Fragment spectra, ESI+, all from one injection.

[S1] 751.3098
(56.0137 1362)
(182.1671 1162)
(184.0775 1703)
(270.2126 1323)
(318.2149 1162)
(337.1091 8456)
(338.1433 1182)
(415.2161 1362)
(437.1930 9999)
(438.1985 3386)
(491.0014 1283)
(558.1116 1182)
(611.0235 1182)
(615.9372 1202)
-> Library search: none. Formula candidates: C40H51N2O8S2+ 0.16. By mass alone: 56.0137 C2H2NO+. It comes off at 6.3 min.

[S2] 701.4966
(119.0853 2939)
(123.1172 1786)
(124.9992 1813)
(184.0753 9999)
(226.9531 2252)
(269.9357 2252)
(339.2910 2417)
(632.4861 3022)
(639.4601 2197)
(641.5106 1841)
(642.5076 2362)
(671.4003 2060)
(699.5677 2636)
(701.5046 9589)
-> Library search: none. Formula: undetermined. By mass alone: 123.1172 C9H15+, 119.0853 C9H11+. It comes off at 11.3 min.

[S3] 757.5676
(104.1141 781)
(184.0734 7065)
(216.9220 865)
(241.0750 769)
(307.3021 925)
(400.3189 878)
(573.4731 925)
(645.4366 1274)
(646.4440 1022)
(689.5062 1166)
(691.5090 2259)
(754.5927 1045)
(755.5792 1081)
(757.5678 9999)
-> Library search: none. Formula: undetermined. Mass differences fit C5H8 to 689.5062. It comes off at 12.3 min.

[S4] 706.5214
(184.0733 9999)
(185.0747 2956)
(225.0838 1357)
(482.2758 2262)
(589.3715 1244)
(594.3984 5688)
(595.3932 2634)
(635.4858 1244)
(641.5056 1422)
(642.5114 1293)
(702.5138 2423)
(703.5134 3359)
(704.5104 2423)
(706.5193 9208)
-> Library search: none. Formula: undetermined. It comes off at 10.8 min.

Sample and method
Study organism: Homo sapiens
Acquired on: maXis
Preparation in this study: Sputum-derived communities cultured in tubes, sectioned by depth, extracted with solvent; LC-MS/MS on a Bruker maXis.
Material: sputum culture section
Treatment: tobramycin
Title: 3D WinCF Tubes
